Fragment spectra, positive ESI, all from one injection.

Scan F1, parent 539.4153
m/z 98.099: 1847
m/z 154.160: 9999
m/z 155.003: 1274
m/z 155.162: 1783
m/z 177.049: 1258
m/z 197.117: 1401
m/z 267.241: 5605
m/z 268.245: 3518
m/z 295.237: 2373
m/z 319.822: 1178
Fragments with one fitting formula: 154.160 C10H20N+. Elutes at 440 s.

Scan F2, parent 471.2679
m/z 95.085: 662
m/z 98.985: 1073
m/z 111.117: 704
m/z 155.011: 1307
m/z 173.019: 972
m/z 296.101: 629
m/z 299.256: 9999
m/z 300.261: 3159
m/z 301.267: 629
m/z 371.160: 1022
Tentatively the lipid LPG 15:0 (C21H43O9P, [M+H]+). Elutes at 446 s.
Peaks: 299.256: C18H35O3+ | 155.011: C3H8O5P+ | 111.117: C8H15+ | 98.985: H4O4P+ | 95.085: C7H11+

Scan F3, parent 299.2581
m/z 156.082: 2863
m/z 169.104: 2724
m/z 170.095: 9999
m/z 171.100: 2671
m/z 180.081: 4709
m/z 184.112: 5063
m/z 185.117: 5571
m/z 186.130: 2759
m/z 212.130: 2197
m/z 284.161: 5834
Best ion formula, uncertain: C18H35O3+. Some main peaks are unassigned, so the spectrum may be mixed. Elutes at 484 s.

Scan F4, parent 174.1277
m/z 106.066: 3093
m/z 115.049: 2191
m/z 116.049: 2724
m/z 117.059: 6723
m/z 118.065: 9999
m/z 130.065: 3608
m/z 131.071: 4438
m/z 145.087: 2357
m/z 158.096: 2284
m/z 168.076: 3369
C12H16N+; most likely C12H15N as [M+H]+. No structure assigned. Elutes at 459 s.

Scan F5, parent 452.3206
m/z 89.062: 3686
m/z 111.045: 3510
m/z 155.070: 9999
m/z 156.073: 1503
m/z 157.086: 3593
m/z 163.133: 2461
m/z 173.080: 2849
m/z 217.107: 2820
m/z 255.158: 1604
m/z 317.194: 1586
Tentatively Bis[2-(2-butoxyethoxy)ethyl] hexandioate, CCCCOCCOCCOC(=O)CCCCC(=O)OCCOCCOCCCC or a related isomer (C22H42O8, [M+NH4]+). Elutes at 459 s.
Peaks: 217.107: C10H17O5+ | 173.080: C8H13O4+ | 163.133: C8H19O3+ | 157.086: C8H13O3+ | 155.070: C8H11O3+ | 111.045: C6H7O2+ | 89.062: C4H9O2+
Candidates for C22H42O8 [M+NH4]+, with the chance of each: Bis[2-(2-butoxyethoxy)ethyl] hexandioate, CCCCOCCOCCOC(=O)CCCCC(=O)OCCOCCOCCCC (0.19) | CCCCCCCCCCCC(=O)OCC(O)C1OCC(OCCO)C1OCCO (0.09) | something else (0.72)

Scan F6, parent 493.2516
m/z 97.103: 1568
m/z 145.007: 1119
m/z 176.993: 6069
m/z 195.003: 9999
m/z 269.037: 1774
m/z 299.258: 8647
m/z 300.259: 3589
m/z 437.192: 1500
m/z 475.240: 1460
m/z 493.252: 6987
Likely the lipid LPG 15:0 (C21H43O9P, [M+Na]+). This scan alone may not settle the call. Elutes at 445 s.
Peaks: 493.252: precursor | 475.240: C21H41NaO8P+ | 437.192: C17H35NaO9P+ | 299.258: C18H35O3+ | 195.003: C3H9NaO6P+ | 176.993: C3H7NaO5P+ | 97.103: C7H13+

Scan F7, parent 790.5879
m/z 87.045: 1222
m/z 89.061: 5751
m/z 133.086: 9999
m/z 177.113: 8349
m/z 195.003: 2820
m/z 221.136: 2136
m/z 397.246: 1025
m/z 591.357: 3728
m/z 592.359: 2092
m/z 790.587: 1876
Fragments with one fitting formula: 89.061 C4H9O2+, 87.045 C4H7O2+. Commonly read as 89.061 (polyethylene glycol unit), though other structures fit. Elutes at 488 s.

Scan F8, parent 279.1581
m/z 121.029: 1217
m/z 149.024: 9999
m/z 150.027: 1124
C16H23O4+; most likely C16H22O4 as [M+H]+. No structure assigned. This scan alone may not settle the call. Elutes at 469 s.
Peaks: 149.024: C8H5O3+ | 121.029: C7H5O2+
Candidates for C16H22O4 [M+H]+, with the chance of each: Diisobutyl phthalate, CC(C)COC(=O)c1ccccc1C(=O)OCC(C)C (0.10) | Octyl hydrogen phthalate, CCCCCCCCOC(=O)c1ccccc1C(=O)O (0.08) | Dibutyl phthalate, CCCCOC(=O)c1ccccc1C(=O)OCCCC (0.03) | something else (0.79)

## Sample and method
Sample origin: Staphylococcus aureus
MS platform: maxis
Preparation in this study: Untargeted reversed-phase C18 HRLC-MS/MS on a Bruker maxis instrument.
Study design: Untargeted metabolomics of two growth media, cation-adjusted Mueller-Hinton broth and RPMI, each with or without Staphylococcus aureus. The design compares culture against medium-only controls in each medium.
This injection: medium: RPMI
Project: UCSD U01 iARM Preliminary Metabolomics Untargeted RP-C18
Tags: UCSD U01
